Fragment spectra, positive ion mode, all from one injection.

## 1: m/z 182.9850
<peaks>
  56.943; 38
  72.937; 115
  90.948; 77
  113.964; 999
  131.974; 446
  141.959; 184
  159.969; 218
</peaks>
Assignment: Likely inorganic or metal-containing ion. Estimated probability 0.80. RT = 135 s

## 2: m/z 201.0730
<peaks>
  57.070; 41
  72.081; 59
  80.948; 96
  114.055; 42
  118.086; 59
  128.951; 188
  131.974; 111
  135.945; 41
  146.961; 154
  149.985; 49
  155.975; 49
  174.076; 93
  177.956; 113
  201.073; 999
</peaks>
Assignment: Likely inorganic or metal-containing ion. Estimated probability 0.80. RT = 135 s

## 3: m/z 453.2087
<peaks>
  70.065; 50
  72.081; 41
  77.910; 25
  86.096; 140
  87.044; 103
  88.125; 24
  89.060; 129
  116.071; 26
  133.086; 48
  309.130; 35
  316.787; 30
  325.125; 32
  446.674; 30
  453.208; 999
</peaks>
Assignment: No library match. No confident formula. Fragments with one fitting formula: 133.086 C6H13O3+, 116.071 C5H10NO2+, 89.060 C4H9O2+, 87.044 C4H7O2+, 86.096 C5H12N+, 72.081 C4H10N+, 70.065 C4H8N+. RT = 137 s

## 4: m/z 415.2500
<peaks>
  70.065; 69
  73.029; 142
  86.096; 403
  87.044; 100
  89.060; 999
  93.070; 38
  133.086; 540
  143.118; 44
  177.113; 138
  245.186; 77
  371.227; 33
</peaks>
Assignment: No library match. No confident formula. Fragments with one fitting formula: 133.086 C6H13O3+, 89.060 C4H9O2+, 87.044 C4H7O2+, 86.096 C5H12N+, 73.029 C3H5O2+, 70.065 C4H8N+. RT = 137 s

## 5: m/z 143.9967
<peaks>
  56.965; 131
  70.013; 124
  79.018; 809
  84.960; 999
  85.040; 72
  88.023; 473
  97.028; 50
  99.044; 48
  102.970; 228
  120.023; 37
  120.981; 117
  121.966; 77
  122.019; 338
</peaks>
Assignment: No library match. No confident formula. Fragments with one fitting formula: 97.028 C5H5O2+, 79.018 C5H3O+. RT = 139 s

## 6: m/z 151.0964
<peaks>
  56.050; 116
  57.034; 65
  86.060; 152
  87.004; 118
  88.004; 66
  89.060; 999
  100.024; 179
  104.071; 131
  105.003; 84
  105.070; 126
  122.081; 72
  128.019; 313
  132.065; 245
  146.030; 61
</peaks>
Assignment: C6H15O4+; most likely C6H14O4 as [M+H]+. No structure assigned. Some main peaks are unassigned, so the spectrum may be mixed. RT = 140 s

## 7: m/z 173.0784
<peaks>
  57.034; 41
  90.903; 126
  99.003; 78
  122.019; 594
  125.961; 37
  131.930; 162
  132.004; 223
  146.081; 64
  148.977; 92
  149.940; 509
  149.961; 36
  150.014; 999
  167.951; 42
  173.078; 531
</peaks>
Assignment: Tentative composition C6H14NaO4+. A better scan would help confirm this. Some main peaks are unassigned, so the spectrum may be mixed. RT = 140 s

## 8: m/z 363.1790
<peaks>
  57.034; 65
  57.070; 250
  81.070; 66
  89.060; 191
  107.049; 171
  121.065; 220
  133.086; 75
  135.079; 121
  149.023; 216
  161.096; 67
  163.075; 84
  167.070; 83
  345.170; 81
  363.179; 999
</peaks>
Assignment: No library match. No confident formula. Fragments with one fitting formula: 133.086 C6H13O3+, 121.065 C8H9O+, 107.049 C7H7O+, 89.060 C4H9O2+, 81.070 C6H9+, 57.070 C4H9+, 57.034 C3H5O+. RT = 140 s

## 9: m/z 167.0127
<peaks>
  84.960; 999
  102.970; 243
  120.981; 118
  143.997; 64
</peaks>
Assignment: Likely inorganic or metal-containing ion. Estimated probability 0.80. RT = 141 s

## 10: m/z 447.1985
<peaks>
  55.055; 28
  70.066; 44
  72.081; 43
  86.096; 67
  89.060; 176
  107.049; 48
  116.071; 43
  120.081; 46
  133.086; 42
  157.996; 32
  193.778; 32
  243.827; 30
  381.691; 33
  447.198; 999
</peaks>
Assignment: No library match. No confident formula. Fragments with one fitting formula: 133.086 C6H13O3+, 120.081 C8H10N+, 116.071 C5H10NO2+, 107.049 C7H7O+, 89.060 C4H9O2+, 86.096 C5H12N+, 72.081 C4H10N+, 70.066 C4H8N+, 55.055 C4H7+. RT = 141 s

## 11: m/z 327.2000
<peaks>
  73.029; 176 <C3H5O2+>
  87.044; 88 <C4H7O2+>
  89.060; 999 <C4H9O2+ from *CCOCCO>
  133.086; 520 <C6H13O3+ from *CCOCCOCCO>
  177.112; 163 <C8H17O4+ from *CCOCCOCCOCCO>
  283.175; 122 <C12H27O7+ (C2H4O lost)>
</peaks>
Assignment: [M+H]+ of C14H30O8, probably heptaethylene glycol, OCCOCCOCCOCCOCCOCCOCCO. Class: Organooxygen compounds. Estimated probability 0.74. RT = 142 s.
Structure candidates for C14H30O8 [M+H]+, most likely first: heptaethylene glycol, OCCOCCOCCOCCOCCOCCOCCO: 74% | none of these: 26%

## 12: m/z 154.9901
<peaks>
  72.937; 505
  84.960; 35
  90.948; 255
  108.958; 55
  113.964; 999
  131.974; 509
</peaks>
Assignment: Likely inorganic or metal-containing ion. Estimated probability 0.80. RT = 145 s

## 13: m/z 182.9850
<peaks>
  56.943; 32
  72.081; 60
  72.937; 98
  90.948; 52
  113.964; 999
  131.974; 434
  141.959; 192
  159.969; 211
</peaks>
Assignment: Likely inorganic or metal-containing ion. Estimated probability 0.80. RT = 147 s

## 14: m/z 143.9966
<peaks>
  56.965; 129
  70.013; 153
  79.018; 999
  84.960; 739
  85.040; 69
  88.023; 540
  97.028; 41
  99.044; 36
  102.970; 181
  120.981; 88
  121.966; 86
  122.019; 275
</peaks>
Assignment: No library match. No confident formula. Fragments with one fitting formula: 79.018 C5H3O+. RT = 149 s

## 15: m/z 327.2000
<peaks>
  73.029; 153 <C3H5O2+>
  87.044; 86 <C4H7O2+>
  89.060; 999 <C4H9O2+ from *CCOCCO>
  133.086; 556 <C6H13O3+ from *CCOCCOCCO>
  177.112; 113 <C8H17O4+ from *CCOCCOCCOCCO>
  283.174; 111
  327.200; 42 <C14H31O8+ (precursor)>
</peaks>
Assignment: [M+H]+ of C14H30O8, probably heptaethylene glycol, OCCOCCOCCOCCOCCOCCOCCO. Estimated probability 0.74. RT = 153 s.
Structure candidates for C14H30O8 [M+H]+, most likely first: heptaethylene glycol, OCCOCCOCCOCCOCCOCCOCCO: 74% | none of these: 26%

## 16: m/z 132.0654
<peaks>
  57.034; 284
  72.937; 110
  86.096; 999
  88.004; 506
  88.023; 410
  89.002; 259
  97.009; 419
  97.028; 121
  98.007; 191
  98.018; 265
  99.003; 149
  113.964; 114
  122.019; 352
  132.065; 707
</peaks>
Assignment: Tentative composition C5H10NO3+. The call may need more than this one scan. Some main peaks are unassigned, so the spectrum may be mixed. RT = 153 s

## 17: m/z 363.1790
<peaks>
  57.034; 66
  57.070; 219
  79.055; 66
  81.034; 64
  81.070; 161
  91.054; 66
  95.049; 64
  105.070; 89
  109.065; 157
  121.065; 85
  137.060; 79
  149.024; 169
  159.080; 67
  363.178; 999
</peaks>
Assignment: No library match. Formula candidates: C20H27O6+ (87% of fragment height). Fragments with one fitting formula: 137.060 C8H9O2+, 121.065 C8H9O+, 109.065 C7H9O+, 105.070 C8H9+, 91.054 C7H7+, 81.070 C6H9+, 81.034 C5H5O+, 79.055 C6H7+, 57.070 C4H9+, 57.034 C3H5O+. RT = 154 s

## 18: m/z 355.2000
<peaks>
  73.029; 928 <C3H5O2+>
  87.044; 75 <C4H7O2+>
  89.060; 999
  95.049; 33
  107.049; 39
  123.080; 31
  133.086; 485
  177.113; 82
  283.176; 33
  308.901; 41
</peaks>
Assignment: Tentative composition C21H27N2O3+. A better scan would help confirm this. Estimated probability 0.64. RT = 155 s

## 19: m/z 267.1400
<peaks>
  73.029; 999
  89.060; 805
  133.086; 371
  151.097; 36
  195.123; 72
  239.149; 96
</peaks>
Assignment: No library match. No confident formula. Fragments with one fitting formula: 89.060 C4H9O2+, 73.029 C3H5O2+. RT = 155 s

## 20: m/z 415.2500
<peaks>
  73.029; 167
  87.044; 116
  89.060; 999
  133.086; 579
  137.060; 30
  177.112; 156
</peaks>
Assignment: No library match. Formula candidates: C22H39O5S+ (83% of fragment height). Fragments with one fitting formula: 133.086 C6H13O3+, 89.060 C4H9O2+, 87.044 C4H7O2+, 73.029 C3H5O2+. RT = 155 s

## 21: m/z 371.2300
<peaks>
  59.061; 78
  73.029; 187 <C3H5O2+>
  87.044; 66 <C4H7O2+>
  89.060; 999 <C4H9O2+>
  133.086; 505 <C6H13O3+>
  177.112; 106 <C8H17O4+ (C8H18O5 lost)>
  327.201; 86 <C14H31O8+ (C2H4O lost)>
</peaks>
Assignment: [M+H]+ of C16H34O9; probably Octaethylene glycol, OCCOCCOCCOCCOCCOCCOCCOCCO or a near isomer. Estimated probability 0.76. RT = 156 s.
Structure candidates for C16H34O9 [M+H]+, most likely first: Octaethylene glycol, OCCOCCOCCOCCOCCOCCOCCOCCO: 45% | none of these: 55%

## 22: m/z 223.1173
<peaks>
  73.029; 999 <C3H5O2+ (C6H14O4 lost)>
  89.060; 561 <C4H9O2+ (C5H10O4 lost)>
  113.964; 122
  131.974; 54
  133.086; 213 <C6H13O3+ (C3H6O3 lost)>
  141.959; 76
  155.974; 202
  156.983; 84
  159.969; 127
  176.981; 65
  177.956; 103
  195.123; 91 <C8H19O5+ (CO lost)>
  199.996; 70
  200.972; 143
</peaks>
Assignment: [M+H]+ of C9H18O6; best candidate, uncertain: 2-[2-[2-(2-hydroxyethoxy)ethoxy]ethoxy]ethyl formate, O=COCCOCCOCCOCCO. Estimated probability 0.50. RT = 156 s.
Structure candidates for C9H18O6 [M+H]+, most likely first: 2-[2-[2-(2-hydroxyethoxy)ethoxy]ethoxy]ethyl formate, O=COCCOCCOCCOCCO: 50% | none of these: 50%

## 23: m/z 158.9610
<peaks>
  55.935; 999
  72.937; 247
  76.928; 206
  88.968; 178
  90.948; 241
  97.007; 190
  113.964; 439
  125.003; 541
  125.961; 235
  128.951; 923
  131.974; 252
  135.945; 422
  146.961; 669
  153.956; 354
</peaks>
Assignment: Likely inorganic or metal-containing ion. Estimated probability 0.80. RT = 157 s

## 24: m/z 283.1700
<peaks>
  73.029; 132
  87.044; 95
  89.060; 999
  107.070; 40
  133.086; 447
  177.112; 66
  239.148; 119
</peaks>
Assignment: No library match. No confident formula. Fragments with one fitting formula: 133.086 C6H13O3+, 89.060 C4H9O2+, 87.044 C4H7O2+, 73.029 C3H5O2+. RT = 158 s

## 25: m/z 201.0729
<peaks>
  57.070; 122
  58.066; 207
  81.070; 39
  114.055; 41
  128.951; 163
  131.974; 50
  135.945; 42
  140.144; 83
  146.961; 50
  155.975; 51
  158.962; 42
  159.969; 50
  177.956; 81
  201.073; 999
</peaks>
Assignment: Likely inorganic or metal-containing ion. A better scan would help confirm this. Estimated probability 0.78. RT = 158 s

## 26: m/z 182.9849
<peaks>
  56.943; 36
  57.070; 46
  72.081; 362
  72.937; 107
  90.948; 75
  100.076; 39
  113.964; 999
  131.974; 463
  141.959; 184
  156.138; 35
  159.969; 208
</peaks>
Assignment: Likely iron adduct ion: FeC5H7N2O2+. Estimated probability 0.82. RT = 159 s

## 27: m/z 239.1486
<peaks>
  73.029; 139 <C3H5O2+ (C7H18O4 lost)>
  87.044; 43 <C4H7O2+ (C6H16O4 lost)>
  89.060; 999 <C4H9O2+ from *CCOCCO>
  107.070; 35
  133.086; 367 <C6H13O3+ from *CCOCCOCCO>
  151.096; 36
  177.112; 48 <C8H17O4+ from *CCOCCOCCOCCO>
  195.123; 125 <C8H19O5+ (C2H4O lost)>
  239.148; 67 <C10H23O6+ (precursor)>
</peaks>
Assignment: [M+H]+ of C10H22O6, probably pentaethylene glycol, OCCOCCOCCOCCOCCO. Class: Organooxygen compounds. Estimated probability 0.88. RT = 160 s.
Structure candidates for C10H22O6 [M+H]+, most likely first: pentaethylene glycol, OCCOCCOCCOCCOCCO: 88% | none of these: 12%

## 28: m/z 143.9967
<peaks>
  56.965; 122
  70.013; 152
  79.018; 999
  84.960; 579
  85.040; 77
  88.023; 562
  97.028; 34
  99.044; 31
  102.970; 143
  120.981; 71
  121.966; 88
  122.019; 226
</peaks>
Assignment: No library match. No confident formula. Fragments with one fitting formula: 79.018 C5H3O+. RT = 160 s

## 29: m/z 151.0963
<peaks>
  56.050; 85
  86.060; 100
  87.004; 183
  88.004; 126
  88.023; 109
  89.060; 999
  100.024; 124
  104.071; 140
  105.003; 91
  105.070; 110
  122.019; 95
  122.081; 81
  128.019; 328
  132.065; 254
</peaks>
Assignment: [M+H]+ of C6H14O4; best candidate, uncertain: Triethylene glycol, OCCOCCOCCO. Some main peaks are unassigned, so the spectrum may be mixed. RT = 162 s

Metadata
Source given for the study: environmental samples
Mass spectrometer: Q Exactive
Preparation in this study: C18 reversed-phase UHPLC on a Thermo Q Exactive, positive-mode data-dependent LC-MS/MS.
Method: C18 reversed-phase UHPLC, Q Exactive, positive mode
Study: EMP 500 Metabolomics
